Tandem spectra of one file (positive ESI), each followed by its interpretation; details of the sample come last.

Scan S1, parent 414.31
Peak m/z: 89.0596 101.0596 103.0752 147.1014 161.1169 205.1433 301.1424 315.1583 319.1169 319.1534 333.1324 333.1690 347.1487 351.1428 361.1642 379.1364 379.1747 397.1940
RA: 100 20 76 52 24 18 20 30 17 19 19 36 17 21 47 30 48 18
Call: Small ions: 161.1169 C8H17O3+, 147.1014 C7H15O3+, 103.0752 C5H11O2+, 101.0596 C5H9O2+, 89.0596 C4H9O2+. Possible markers: 89.0596 (polyethylene glycol unit). Formula: undetermined. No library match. RT 5.8 min.

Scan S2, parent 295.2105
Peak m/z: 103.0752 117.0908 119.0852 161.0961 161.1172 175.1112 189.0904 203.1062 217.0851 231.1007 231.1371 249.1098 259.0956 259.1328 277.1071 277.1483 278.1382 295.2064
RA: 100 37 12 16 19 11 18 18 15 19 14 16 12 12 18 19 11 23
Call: Small ions: 161.1172 C8H17O3+, 119.0852 C9H11+, 117.0908 C6H13O2+, 103.0752 C5H11O2+. Formula: undetermined. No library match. RT 4.7 min.

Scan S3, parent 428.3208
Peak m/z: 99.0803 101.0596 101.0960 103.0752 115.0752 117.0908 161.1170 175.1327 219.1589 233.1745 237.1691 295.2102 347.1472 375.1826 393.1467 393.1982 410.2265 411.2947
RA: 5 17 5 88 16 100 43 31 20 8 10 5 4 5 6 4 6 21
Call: Small ions: 161.1170 C8H17O3+, 117.0908 C6H13O2+, 115.0752 C6H11O2+, 103.0752 C5H11O2+, 101.0596 C5H9O2+. Formula: undetermined. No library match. RT 6.3 min.

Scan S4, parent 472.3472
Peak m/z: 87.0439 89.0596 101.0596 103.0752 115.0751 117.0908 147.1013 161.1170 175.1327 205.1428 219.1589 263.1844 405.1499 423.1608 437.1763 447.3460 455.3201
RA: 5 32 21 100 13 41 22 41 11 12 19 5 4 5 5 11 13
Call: Small ions: 161.1170 C8H17O3+, 147.1013 C7H15O3+, 117.0908 C6H13O2+, 115.0751 C6H11O2+, 103.0752 C5H11O2+, 101.0596 C5H9O2+, 89.0596 C4H9O2+, 87.0439 C4H7O2+. Possible markers: 89.0596 (polyethylene glycol unit). Formula: undetermined. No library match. RT 6.4 min.

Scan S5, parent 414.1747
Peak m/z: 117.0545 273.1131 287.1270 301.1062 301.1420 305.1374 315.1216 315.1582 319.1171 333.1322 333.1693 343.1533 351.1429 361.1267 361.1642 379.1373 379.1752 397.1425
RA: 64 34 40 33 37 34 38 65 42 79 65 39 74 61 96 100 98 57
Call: Small ions: 117.0545 C5H9O3+. Formula: undetermined. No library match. RT 5.4 min.

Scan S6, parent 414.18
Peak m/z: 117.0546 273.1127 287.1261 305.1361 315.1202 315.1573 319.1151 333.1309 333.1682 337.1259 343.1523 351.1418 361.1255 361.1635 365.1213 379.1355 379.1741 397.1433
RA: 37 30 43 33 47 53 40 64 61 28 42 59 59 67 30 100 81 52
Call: Likely metal adduct ion. Estimated probability 0.67. RT 5.3 min.

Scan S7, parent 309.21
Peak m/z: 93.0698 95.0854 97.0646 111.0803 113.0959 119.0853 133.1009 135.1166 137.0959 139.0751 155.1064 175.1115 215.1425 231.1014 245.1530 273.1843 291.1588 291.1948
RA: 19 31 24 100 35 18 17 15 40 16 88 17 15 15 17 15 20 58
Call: The ion at 155.1064 would be the monomer if this is a proton-bound dimer. Small ions: 135.1166 C10H15+, 119.0853 C9H11+, 97.0646 C6H9O+, 95.0854 C7H11+, 93.0698 C7H9+. Formula: undetermined. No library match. RT 6.5 min.

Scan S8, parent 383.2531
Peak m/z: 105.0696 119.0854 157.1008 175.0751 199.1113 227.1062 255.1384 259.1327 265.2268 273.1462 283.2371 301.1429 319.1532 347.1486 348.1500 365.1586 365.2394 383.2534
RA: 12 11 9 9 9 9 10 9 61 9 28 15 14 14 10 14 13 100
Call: Small ions: 157.1008 C12H13+, 119.0854 C9H11+, 105.0696 C8H9+. Formula: undetermined. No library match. RT 5.3 min.

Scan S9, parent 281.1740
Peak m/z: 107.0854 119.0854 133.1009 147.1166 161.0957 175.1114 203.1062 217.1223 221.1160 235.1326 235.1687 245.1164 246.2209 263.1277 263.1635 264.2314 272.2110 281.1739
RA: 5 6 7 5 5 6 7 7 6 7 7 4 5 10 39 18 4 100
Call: Small ions: 147.1166 C11H15+, 119.0854 C9H11+, 107.0854 C8H11+. Formula: undetermined. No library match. RT 5.6 min.

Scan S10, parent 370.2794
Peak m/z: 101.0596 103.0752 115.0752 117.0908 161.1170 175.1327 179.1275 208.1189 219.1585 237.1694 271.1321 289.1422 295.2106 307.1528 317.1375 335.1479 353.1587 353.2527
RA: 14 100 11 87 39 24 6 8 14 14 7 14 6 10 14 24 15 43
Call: Small ions: 161.1170 C8H17O3+, 117.0908 C6H13O2+, 115.0752 C6H11O2+, 103.0752 C5H11O2+, 101.0596 C5H9O2+. Formula: undetermined. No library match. RT 5.5 min.

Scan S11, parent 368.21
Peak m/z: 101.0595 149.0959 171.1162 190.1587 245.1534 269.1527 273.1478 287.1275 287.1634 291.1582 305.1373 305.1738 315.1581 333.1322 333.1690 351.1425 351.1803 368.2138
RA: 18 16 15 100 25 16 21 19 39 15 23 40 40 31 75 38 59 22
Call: Small ions: 171.1162 C13H15+, 149.0959 C10H13O+, 101.0595 C5H9O2+. Formula: undetermined. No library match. RT 6.4 min.

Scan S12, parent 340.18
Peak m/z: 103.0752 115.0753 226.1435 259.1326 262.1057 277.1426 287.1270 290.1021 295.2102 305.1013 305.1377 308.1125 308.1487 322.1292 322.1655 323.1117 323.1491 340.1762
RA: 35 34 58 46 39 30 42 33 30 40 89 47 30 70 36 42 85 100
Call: Probably not a sample metabolite as such: calcium adduct ion, CaC17H29N2ONa+. Estimated probability 0.53. RT 4.7 min.

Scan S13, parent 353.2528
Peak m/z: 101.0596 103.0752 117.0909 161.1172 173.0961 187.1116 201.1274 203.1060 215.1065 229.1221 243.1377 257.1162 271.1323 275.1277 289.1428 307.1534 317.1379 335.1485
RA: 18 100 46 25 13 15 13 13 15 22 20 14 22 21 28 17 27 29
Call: Small ions: 161.1172 C8H17O3+, 117.0909 C6H13O2+, 103.0752 C5H11O2+, 101.0596 C5H9O2+. Formula: undetermined. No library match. RT 5.5 min.

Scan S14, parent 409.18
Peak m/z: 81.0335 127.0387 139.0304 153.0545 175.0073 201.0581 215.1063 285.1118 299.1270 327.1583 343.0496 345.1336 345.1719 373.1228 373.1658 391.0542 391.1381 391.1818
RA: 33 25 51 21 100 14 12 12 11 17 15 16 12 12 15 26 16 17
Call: Small ions: 153.0545 C8H9O3+, 127.0387 C6H7O3+, 81.0335 C5H5O+. Formula: undetermined. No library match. RT 5.2 min.

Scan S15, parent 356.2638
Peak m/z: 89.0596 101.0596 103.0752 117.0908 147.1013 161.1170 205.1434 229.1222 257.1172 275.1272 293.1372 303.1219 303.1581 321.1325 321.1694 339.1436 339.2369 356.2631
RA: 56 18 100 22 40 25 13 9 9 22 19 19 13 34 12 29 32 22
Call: Small ions: 147.1013 C7H15O3+, 117.0908 C6H13O2+, 103.0752 C5H11O2+, 101.0596 C5H9O2+, 89.0596 C4H9O2+. Possible markers: 89.0596 (polyethylene glycol unit). Formula: undetermined. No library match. RT 5.0 min.

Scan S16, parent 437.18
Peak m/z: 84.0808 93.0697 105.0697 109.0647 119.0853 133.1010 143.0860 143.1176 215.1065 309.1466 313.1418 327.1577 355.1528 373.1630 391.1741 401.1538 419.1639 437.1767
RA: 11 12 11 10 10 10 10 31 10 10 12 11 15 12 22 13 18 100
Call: Small ions: 143.1176 C7H15N2O+, 119.0853 C9H11+, 109.0647 C7H9O+, 105.0697 C8H9+, 93.0697 C7H9+, 84.0808 C5H10N+. Possible markers: 84.0808 (lysine or pipecolate immonium). Formula: undetermined. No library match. RT 5.9 min.

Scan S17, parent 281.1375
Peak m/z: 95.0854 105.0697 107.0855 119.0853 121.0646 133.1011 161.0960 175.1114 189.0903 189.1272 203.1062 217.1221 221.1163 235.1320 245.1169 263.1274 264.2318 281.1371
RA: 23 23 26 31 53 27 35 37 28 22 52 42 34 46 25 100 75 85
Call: Small ions: 121.0646 C8H9O+, 119.0853 C9H11+, 107.0855 C8H11+, 105.0697 C8H9+, 95.0854 C7H11+. Formula: undetermined. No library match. RT 6.0 min.

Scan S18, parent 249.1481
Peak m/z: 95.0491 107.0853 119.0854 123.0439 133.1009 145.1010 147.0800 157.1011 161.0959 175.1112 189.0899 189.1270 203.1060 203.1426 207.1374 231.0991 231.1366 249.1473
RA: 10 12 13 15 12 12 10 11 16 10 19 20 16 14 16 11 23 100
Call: Small ions: 157.1011 C12H13+, 123.0439 C7H7O2+, 119.0854 C9H11+, 107.0853 C8H11+, 95.0491 C6H7O+. Formula: undetermined. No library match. RT 6.6 min.

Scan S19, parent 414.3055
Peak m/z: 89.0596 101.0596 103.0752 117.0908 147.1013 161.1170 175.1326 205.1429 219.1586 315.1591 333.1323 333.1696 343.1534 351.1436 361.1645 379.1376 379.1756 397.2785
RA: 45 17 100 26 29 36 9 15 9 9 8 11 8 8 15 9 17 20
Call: Small ions: 161.1170 C8H17O3+, 147.1013 C7H15O3+, 117.0908 C6H13O2+, 103.0752 C5H11O2+, 101.0596 C5H9O2+, 89.0596 C4H9O2+. Possible markers: 89.0596 (polyethylene glycol unit). Formula: undetermined. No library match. RT 5.7 min.

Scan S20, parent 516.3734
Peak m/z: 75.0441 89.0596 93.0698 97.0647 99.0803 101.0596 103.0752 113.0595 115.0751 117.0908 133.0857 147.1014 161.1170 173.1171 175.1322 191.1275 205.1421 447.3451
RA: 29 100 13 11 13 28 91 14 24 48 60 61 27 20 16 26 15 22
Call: Small ions: 173.1171 C9H17O3+, 161.1170 C8H17O3+, 147.1014 C7H15O3+, 117.0908 C6H13O2+, 115.0751 C6H11O2+, 113.0595 C6H9O2+, 103.0752 C5H11O2+, 101.0596 C5H9O2+, 99.0803 C6H11O+, 97.0647 C6H9O+, 93.0698 C7H9+, 89.0596 C4H9O2+, 75.0441 C3H7O2+. Possible markers: 89.0596 (polyethylene glycol unit). Formula: undetermined. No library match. RT 6.6 min.

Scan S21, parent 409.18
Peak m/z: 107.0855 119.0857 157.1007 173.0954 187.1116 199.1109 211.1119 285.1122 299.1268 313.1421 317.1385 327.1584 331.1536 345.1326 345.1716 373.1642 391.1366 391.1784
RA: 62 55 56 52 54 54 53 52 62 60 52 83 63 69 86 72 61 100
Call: Probably not a sample metabolite as such: calcium adduct ion, CaC16H35NO6S+. Estimated probability 0.57. RT 5.7 min.

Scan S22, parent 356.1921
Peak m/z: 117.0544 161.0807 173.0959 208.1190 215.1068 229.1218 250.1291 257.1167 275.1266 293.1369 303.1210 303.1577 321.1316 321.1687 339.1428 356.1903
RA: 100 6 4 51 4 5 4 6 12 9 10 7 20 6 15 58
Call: Small ions: 161.0807 C7H13O4+, 117.0544 C5H9O3+. Formula: undetermined. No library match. RT 4.7 min.

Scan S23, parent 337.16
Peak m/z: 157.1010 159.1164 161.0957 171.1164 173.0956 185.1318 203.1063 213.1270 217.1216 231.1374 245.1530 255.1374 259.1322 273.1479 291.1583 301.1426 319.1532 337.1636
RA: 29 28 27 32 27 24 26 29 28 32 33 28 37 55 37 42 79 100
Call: Probably not a sample metabolite as such: calcium adduct ion, CaC13H31NO4S+. Estimated probability 0.57. RT 6.4 min.

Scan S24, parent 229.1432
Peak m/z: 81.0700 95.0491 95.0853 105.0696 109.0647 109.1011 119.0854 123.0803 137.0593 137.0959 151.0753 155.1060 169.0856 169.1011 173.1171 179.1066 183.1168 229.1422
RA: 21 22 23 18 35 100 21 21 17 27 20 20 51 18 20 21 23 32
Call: Small ions: 173.1171 C9H17O3+, 155.1060 C9H15O2+, 137.0959 C9H13O+, 123.0803 C8H11O+, 109.1011 C8H13+, 109.0647 C7H9O+, 95.0853 C7H11+, 95.0491 C6H7O+, 81.0700 C6H9+. Formula: undetermined. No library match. RT 6.6 min.

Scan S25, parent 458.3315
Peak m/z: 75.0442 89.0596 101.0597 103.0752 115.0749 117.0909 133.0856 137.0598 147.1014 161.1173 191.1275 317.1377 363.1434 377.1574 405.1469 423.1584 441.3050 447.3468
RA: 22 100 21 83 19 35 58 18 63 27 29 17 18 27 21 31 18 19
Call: Small ions: 161.1173 C8H17O3+, 147.1014 C7H15O3+, 137.0598 C8H9O2+, 117.0909 C6H13O2+, 115.0749 C6H11O2+, 103.0752 C5H11O2+, 101.0597 C5H9O2+, 89.0596 C4H9O2+, 75.0442 C3H7O2+. Possible markers: 89.0596 (polyethylene glycol unit). Formula: undetermined. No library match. RT 5.9 min.
